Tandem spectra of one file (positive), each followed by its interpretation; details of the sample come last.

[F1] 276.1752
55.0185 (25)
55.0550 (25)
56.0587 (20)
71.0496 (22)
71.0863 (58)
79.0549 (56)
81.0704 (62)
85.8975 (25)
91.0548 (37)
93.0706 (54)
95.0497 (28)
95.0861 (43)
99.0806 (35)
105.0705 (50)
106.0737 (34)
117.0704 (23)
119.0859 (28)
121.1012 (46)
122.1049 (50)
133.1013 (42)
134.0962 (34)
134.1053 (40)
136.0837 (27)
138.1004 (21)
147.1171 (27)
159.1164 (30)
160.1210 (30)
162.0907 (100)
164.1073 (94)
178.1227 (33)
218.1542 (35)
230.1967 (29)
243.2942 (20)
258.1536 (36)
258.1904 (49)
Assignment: The ion is C20H22N+. This scan alone may not settle the call. Observed at 5.9 min.

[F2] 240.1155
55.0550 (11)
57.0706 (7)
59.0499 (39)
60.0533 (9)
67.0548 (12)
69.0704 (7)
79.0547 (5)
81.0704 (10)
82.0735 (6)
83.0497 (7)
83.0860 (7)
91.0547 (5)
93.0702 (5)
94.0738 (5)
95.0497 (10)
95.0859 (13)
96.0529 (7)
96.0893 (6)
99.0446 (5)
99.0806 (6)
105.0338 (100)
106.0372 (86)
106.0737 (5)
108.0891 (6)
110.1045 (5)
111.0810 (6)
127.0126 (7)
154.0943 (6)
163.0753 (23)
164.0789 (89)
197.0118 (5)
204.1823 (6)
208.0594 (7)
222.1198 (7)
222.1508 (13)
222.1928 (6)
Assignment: Low-mass fragments fit 111.0810 C7H11O+, 95.0859 C7H11+, 93.0702 C7H9+, 91.0547 C7H7+, 83.0860 C6H11+, 83.0497 C5H7O+, 81.0704 C6H9+, 79.0547 C6H7+, 69.0704 C5H9+, 67.0548 C5H7+, 59.0499 C3H7O+, 57.0706 C4H9+, 55.0550 C4H7+. No formula scored well. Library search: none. Observed at 5.9 min.

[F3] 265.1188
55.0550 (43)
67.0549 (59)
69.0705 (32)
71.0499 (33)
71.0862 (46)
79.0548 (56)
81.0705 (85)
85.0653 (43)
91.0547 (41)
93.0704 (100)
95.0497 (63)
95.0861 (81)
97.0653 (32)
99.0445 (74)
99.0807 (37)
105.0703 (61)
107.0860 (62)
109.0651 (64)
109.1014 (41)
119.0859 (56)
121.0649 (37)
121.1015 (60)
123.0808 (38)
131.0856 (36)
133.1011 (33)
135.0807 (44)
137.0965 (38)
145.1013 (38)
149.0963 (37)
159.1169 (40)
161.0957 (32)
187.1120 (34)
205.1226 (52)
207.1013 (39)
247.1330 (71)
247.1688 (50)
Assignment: Tentative composition C13H17N2O4+. This scan alone may not settle the call. Observed at 5.9 min.
Annotated peaks: 55.0550 = C4H7+; 67.0549 = C5H7+; 69.0705 = C5H9+; 71.0499 = C4H7O+; 71.0862 = C5H11+; 79.0548 = C6H7+; 81.0705 = C6H9+; 85.0653 = C5H9O+; 91.0547 = C7H7+; 93.0704 = C7H9+; 95.0497 = C6H7O+; 95.0861 = C7H11+; 97.0653 = C6H9O+; 99.0445 = C5H7O2+; 99.0807 = C6H11O+; 105.0703 = C8H9+; 107.0860 = C8H11+; 109.0651 = C7H9O+; 109.1014 = C8H13+; 119.0859 = C9H11+; 121.0649 = C8H9O+; 123.0808 = C8H11O+; 131.0856 = C10H11+; 133.1011 = C10H13+; 137.0965 = C9H13O+; 145.1013 = C11H13+; 149.0963 = C10H13O+; 159.1169 = C12H15+; 161.0957 = C11H13O+; 207.1013 = C12H15O3+
Ranked candidates for C13H16N2O4 [M+H]+: Phenylacetylglutamine, NC(=O)CCC(NC(=O)Cc1ccccc1)C(=O)O 0.18; not listed 0.82

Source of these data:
Source given for the study: chemicals
Instrument: Q Exactive Plus
Preparation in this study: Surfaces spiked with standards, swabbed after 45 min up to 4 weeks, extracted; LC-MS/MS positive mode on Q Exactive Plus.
Sample: time: 10080 min; setting: Metal surface; material: carnitine; dose: 1 uM
Study: Swabbing Project Massive Documents data
Accession: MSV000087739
